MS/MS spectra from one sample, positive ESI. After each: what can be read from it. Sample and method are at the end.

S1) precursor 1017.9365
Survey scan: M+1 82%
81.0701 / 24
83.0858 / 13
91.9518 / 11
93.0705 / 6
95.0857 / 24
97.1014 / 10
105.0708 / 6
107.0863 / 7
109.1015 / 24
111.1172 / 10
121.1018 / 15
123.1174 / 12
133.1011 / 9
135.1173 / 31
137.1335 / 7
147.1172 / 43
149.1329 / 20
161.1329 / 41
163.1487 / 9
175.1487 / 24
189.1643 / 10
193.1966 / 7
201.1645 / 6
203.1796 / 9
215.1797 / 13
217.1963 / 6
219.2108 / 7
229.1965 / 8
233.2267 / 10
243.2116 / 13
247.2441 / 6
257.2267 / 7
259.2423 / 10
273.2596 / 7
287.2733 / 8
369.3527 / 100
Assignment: By mass alone: 163.1487 C12H19+, 161.1329 C12H17+, 149.1329 C11H17+, 147.1172 C11H15+, 137.1335 C10H17+, 135.1173 C10H15+, 123.1174 C9H15+, 121.1018 C9H13+, 111.1172 C8H15+, 109.1015 C8H13+, 107.0863 C8H11+, 105.0708 C8H9+, 97.1014 C7H13+, 95.0857 C7H11+, 93.0705 C7H9+, 83.0858 C6H11+, 81.0701 C6H9+. It comes off at 21.6 min. Energy setting: 27.5.

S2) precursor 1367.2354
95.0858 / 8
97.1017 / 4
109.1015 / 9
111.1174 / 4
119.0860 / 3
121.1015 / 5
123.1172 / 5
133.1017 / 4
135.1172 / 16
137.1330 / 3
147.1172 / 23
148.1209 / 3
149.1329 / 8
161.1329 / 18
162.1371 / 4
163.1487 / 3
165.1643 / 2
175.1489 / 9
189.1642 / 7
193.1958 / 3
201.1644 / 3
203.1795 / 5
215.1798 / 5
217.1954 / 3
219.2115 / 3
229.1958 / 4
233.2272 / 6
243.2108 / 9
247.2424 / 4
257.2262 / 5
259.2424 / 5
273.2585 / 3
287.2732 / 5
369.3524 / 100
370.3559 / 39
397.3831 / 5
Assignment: Likely the lipid CE 20:3 (C47H78O2, [2M+NH4]+). Another ion of the same compound would help confirm this. It comes off at 21.6 min. Energy setting: 27.5.
Annotated peaks: m/z 397.3831 C29H49+; m/z 369.3524 C27H45+; m/z 287.2732 C21H35+; m/z 259.2424 C19H31+; m/z 257.2262 C19H29+; m/z 243.2108 C18H27+; m/z 233.2272 C17H29+; m/z 215.1798 C16H23+; m/z 203.1795 C15H23+; m/z 189.1642 C14H21+; m/z 175.1489 C13H19+; m/z 161.1329 C12H17+; m/z 149.1329 C11H17+; m/z 147.1172 C11H15+; m/z 135.1172 C10H15+; m/z 133.1017 C10H13+; m/z 123.1172 C9H15+; m/z 121.1015 C9H13+; m/z 111.1174 C8H15+; m/z 109.1015 C8H13+; m/z 95.0858 C7H11+

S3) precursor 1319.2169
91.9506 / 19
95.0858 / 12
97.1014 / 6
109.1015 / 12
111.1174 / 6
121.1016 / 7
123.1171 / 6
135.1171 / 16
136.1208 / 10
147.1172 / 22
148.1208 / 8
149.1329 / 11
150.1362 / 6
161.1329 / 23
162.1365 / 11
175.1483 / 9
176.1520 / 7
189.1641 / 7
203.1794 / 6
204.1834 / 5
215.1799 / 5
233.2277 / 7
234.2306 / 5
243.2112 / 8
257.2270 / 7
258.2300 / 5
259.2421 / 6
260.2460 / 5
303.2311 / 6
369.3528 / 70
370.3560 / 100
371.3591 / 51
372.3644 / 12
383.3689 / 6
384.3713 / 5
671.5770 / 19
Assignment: By mass alone: 161.1329 C12H17+, 149.1329 C11H17+, 147.1172 C11H15+, 135.1171 C10H15+, 123.1171 C9H15+, 121.1016 C9H13+, 111.1174 C8H15+, 109.1015 C8H13+, 97.1014 C7H13+, 95.0858 C7H11+. It comes off at 21.6 min. Energy setting: 27.5.

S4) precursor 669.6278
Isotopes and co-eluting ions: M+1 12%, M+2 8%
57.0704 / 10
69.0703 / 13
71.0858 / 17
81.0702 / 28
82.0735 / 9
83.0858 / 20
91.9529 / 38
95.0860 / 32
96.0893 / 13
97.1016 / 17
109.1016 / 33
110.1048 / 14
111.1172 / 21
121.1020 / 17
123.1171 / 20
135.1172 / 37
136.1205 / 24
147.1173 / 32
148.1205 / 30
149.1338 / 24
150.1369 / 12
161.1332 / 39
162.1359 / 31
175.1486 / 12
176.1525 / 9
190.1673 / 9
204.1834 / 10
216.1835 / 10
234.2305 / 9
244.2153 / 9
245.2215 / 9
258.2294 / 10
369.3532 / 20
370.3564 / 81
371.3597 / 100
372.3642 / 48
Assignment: Ion formula probably C44H81N2O2+. This spectrum alone may not be enough to confirm it. It comes off at 21.6 min. Energy setting: 27.5.
Annotated peaks: m/z 369.3532 C27H45+; m/z 245.2215 C13H29N2O2+; m/z 175.1486 C13H19+; m/z 161.1332 C12H17+; m/z 149.1338 C11H17+; m/z 147.1173 C11H15+; m/z 135.1172 C10H15+; m/z 123.1171 C9H15+; m/z 121.1020 C9H13+; m/z 111.1172 C8H15+; m/z 109.1016 C8H13+; m/z 97.1016 C7H13+; m/z 95.0860 C7H11+; m/z 83.0858 C6H11+; m/z 81.0702 C6H9+; m/z 71.0858 C5H11+; m/z 69.0703 C5H9+; m/z 57.0704 C4H9+
Structure candidates for C44H80N2O2 [M+H]+, most likely first: CCCCCCCCCCCCCCCCCC(=O)NCc1cccc(CNC(=O)CCCCCCCCCCCCCCCCC)c1, p=0.30; not listed, p=0.70

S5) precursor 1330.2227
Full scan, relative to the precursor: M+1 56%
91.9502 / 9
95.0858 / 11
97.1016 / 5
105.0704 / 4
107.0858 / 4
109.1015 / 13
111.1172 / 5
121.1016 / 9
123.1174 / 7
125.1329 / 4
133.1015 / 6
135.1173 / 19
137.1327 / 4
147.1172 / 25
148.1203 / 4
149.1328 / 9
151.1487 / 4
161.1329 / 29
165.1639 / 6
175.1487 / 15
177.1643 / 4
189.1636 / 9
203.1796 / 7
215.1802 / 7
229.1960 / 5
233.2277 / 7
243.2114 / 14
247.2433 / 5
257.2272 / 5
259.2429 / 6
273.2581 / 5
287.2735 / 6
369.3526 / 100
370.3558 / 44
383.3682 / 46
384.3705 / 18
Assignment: By mass alone: 161.1329 C12H17+, 149.1328 C11H17+, 147.1172 C11H15+, 135.1173 C10H15+, 133.1015 C10H13+, 123.1174 C9H15+, 121.1016 C9H13+, 111.1172 C8H15+, 109.1015 C8H13+, 97.1016 C7H13+, 95.0858 C7H11+. It comes off at 21.7 min. Energy setting: 27.5.

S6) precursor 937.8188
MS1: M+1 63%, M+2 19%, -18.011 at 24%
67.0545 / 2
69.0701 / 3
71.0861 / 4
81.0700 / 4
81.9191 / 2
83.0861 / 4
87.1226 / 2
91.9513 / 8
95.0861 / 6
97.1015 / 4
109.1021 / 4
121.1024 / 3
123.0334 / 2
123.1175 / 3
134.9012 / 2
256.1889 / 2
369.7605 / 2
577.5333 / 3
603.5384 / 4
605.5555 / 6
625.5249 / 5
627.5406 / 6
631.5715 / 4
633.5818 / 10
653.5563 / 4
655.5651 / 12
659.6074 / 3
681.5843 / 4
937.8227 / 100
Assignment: C59H110NaO6+; most likely C59H110O6 as [M+Na]+. No structure assigned. Class: Glycerolipids. It comes off at 21.7 min. Energy setting: 27.5.
Annotated peaks: m/z 937.8227 precursor; m/z 681.5843 C43H78NaO4+; m/z 659.6074 C45H80NaO+; m/z 631.5715 C41H75O4+; m/z 627.5406 C41H71O4+; m/z 605.5555 C39H73O4+; m/z 577.5333 C39H70NaO+; m/z 123.1175 C9H15+; m/z 121.1024 C9H13+; m/z 109.1021 C8H13+; m/z 97.1015 C7H13+; m/z 95.0861 C7H11+; m/z 83.0861 C6H11+; m/z 81.0700 C6H9+; m/z 71.0861 C5H11+; m/z 69.0701 C5H9+; m/z 67.0545 C5H7+

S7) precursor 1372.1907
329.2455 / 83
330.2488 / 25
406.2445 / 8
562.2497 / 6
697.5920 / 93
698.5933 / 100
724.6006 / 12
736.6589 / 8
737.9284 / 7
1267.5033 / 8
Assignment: Composition C94H156NaO4+; not identified further. Another ion of the same compound would help confirm this. Some main peaks are unassigned, so the spectrum may be mixed. It comes off at 21.7 min. Energy setting: 27.5.

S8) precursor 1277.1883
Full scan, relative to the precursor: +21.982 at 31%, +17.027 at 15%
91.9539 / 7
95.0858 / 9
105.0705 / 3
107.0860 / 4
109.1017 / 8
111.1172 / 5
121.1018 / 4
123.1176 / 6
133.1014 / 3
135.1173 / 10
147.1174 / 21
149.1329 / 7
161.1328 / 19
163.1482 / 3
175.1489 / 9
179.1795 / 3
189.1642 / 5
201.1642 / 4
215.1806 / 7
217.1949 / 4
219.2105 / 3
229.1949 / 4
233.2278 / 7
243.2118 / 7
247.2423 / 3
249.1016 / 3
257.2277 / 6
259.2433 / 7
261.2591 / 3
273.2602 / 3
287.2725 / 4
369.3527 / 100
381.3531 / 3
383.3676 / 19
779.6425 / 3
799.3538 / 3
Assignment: By mass alone: 161.1328 C12H17+, 149.1329 C11H17+, 147.1174 C11H15+, 135.1173 C10H15+, 123.1176 C9H15+, 109.1017 C8H13+, 95.0858 C7H11+. It comes off at 21.7 min. Energy setting: 27.5.

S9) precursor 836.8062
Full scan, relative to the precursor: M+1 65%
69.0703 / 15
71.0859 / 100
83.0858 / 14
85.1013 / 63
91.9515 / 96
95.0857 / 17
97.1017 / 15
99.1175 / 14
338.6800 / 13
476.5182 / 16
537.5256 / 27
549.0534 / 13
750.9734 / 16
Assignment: C53H106NO5+; most likely C53H102O5 as [M+NH4]+. No structure assigned. It comes off at 21.7 min. Energy setting: 27.5.
Annotated peaks: m/z 537.5256 C35H69O3+; m/z 476.5182 C33H66N+; m/z 99.1175 C7H15+; m/z 97.1017 C7H13+; m/z 95.0857 C7H11+; m/z 85.1013 C6H13+; m/z 83.0858 C6H11+; m/z 71.0859 C5H11+; m/z 69.0703 C5H9+

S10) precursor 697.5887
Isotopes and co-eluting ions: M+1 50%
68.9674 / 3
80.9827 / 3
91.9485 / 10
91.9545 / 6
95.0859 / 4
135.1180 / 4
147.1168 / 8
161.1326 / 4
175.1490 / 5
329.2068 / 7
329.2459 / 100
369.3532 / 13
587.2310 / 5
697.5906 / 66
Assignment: C47H78NaO2+; most likely C47H78O2 as [M+Na]+. No structure assigned. Class: Steroids and steroid derivatives. It comes off at 21.7 min. Energy setting: 27.5.
Annotated peaks: m/z 697.5906 precursor; m/z 329.2459 C20H34NaO2+; m/z 175.1490 C13H19+; m/z 147.1168 C11H15+; m/z 135.1180 C10H15+; m/z 95.0859 C7H11+

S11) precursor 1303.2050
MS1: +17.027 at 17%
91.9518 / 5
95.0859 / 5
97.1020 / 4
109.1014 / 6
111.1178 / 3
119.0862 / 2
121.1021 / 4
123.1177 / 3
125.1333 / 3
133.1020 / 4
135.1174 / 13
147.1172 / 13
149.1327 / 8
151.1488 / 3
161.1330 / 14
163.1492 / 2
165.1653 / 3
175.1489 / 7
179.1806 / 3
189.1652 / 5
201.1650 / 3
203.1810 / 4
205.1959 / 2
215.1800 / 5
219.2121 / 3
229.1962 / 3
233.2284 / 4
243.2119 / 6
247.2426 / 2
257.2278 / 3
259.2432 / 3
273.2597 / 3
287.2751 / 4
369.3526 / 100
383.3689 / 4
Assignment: By mass alone: 161.1330 C12H17+, 149.1327 C11H17+, 147.1172 C11H15+, 135.1174 C10H15+, 109.1014 C8H13+, 95.0859 C7H11+. It comes off at 21.7 min. Energy setting: 27.5.

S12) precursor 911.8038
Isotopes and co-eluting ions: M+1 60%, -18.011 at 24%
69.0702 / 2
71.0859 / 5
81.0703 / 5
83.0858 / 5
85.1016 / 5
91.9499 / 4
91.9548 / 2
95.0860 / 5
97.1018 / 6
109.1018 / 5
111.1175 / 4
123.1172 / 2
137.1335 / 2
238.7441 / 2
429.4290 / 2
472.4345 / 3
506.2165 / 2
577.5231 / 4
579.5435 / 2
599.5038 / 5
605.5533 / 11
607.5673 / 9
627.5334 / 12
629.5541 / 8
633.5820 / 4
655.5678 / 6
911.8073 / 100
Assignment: C57H108NaO6+; most likely C57H108O6 as [M+Na]+. No structure assigned. Class: Glycerolipids. It comes off at 21.7 min. Energy setting: 27.5.
Annotated peaks: m/z 911.8073 precursor; m/z 655.5678 C41H76NaO4+; m/z 627.5334 C39H72NaO4+; m/z 599.5038 C37H68NaO4+; m/z 429.4290 C27H57O3+; m/z 137.1335 C10H17+; m/z 123.1172 C9H15+; m/z 111.1175 C8H15+; m/z 109.1018 C8H13+; m/z 97.1018 C7H13+; m/z 95.0860 C7H11+; m/z 85.1016 C6H13+; m/z 83.0858 C6H11+; m/z 81.0703 C6H9+; m/z 71.0859 C5H11+; m/z 69.0702 C5H9+

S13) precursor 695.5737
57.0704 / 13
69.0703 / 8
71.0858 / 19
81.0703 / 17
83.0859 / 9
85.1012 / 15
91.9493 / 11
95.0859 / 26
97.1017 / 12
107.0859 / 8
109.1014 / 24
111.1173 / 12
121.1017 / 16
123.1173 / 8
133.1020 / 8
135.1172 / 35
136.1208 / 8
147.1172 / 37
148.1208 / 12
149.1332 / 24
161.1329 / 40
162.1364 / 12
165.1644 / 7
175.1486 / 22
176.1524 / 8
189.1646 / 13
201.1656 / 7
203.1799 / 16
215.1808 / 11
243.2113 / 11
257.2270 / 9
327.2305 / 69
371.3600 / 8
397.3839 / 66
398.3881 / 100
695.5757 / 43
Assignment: C47H76NaO2+; most likely C47H76O2 as [M+Na]+. No structure assigned. The spectrum may be mixed. It comes off at 21.7 min. Energy setting: 27.5.
Annotated peaks: m/z 695.5757 precursor; m/z 243.2113 C18H27+; m/z 215.1808 C16H23+; m/z 203.1799 C15H23+; m/z 201.1656 C15H21+; m/z 189.1646 C14H21+; m/z 175.1486 C13H19+; m/z 165.1644 C12H21+; m/z 161.1329 C12H17+; m/z 149.1332 C11H17+; m/z 147.1172 C11H15+; m/z 135.1172 C10H15+; m/z 133.1020 C10H13+; m/z 123.1173 C9H15+; m/z 121.1017 C9H13+; m/z 111.1173 C8H15+; m/z 109.1014 C8H13+; m/z 107.0859 C8H11+; m/z 97.1017 C7H13+; m/z 95.0859 C7H11+; m/z 85.1012 C6H13+; m/z 83.0859 C6H11+; m/z 81.0703 C6H9+; m/z 71.0858 C5H11+; m/z 69.0703 C5H9+; m/z 57.0704 C4H9+
Structure candidates for C47H76O2 [M+Na]+, most likely first: SE 29:1/18:4, CCC=CCC=CCC=CCC=CCCCCC(=O)OC1CCC2(C)C(=CCC3C2CCC2(C)C(C(C)CCC(CC)C(C)C)CCC32)C1, p=0.30; CCCCCC=CCC=CCC=CCC=CCCCC(=O)OC=C(C)CCCC(C)C1CCC2C3CCC4CCCCC4(C)C3CCC12C, p=0.05; CCC=CCC=CCC=CCC=CCCCCCC(=O)OC1CCC2(C)C(=CCC3C2CCC2(C)C(C(C)CCC(C)C(C)C)CCC32)C1, p=0.05; not listed, p=0.60

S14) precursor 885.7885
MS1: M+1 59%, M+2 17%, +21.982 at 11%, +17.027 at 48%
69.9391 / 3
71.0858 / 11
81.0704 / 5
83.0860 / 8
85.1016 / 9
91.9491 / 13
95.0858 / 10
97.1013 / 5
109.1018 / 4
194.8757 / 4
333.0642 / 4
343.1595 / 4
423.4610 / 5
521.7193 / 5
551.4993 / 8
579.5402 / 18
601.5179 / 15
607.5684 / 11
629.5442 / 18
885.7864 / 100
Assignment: Composition C55H106NaO6+; not identified further. Class: Glycerolipids. It comes off at 21.7 min. Energy setting: 27.5.
Annotated peaks: m/z 885.7864 precursor; m/z 601.5179 C37H70NaO4+; m/z 579.5402 C37H71O4+; m/z 551.4993 C33H68NaO4+; m/z 423.4610 C29H59O+; m/z 109.1018 C8H13+; m/z 97.1013 C7H13+; m/z 95.0858 C7H11+; m/z 85.1016 C6H13+; m/z 83.0860 C6H11+; m/z 81.0704 C6H9+; m/z 71.0858 C5H11+

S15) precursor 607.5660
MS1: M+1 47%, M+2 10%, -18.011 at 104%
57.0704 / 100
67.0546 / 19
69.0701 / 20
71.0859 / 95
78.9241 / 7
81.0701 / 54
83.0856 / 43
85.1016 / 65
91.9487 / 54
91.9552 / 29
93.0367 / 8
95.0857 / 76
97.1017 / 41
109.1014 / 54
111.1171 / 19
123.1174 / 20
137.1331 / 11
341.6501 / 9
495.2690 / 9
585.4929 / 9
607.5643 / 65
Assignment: C39H75O4+; most likely C39H76O5 as [M+H-H2O]+. No structure assigned. Class: Glycerolipids. It comes off at 21.7 min. Energy setting: 27.5.
Annotated peaks: m/z 607.5643 precursor; m/z 137.1331 C10H17+; m/z 123.1174 C9H15+; m/z 111.1171 C8H15+; m/z 109.1014 C8H13+; m/z 97.1017 C7H13+; m/z 95.0857 C7H11+; m/z 85.1016 C6H13+; m/z 83.0856 C6H11+; m/z 81.0701 C6H9+; m/z 71.0859 C5H11+; m/z 69.0701 C5H9+; m/z 67.0546 C5H7+; m/z 57.0704 C4H9+

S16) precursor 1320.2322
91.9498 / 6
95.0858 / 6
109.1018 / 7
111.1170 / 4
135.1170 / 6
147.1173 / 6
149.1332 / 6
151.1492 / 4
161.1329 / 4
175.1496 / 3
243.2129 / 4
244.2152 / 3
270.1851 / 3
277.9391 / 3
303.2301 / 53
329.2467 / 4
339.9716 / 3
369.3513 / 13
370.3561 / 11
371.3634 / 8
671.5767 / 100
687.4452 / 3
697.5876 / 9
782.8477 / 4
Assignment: By mass alone: 149.1332 C11H17+, 147.1173 C11H15+, 135.1170 C10H15+, 109.1018 C8H13+, 95.0858 C7H11+. The spectrum may be mixed. It comes off at 21.7 min. Energy setting: 27.5.

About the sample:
MS platform: Thermo Q Exactive Orbitrap
This injection: run type: pooled QC; chromatography: Reversed phase; Thermo Acclaim C30 (150 x 2.1mm,3um); material: Blood (plasma)
Project: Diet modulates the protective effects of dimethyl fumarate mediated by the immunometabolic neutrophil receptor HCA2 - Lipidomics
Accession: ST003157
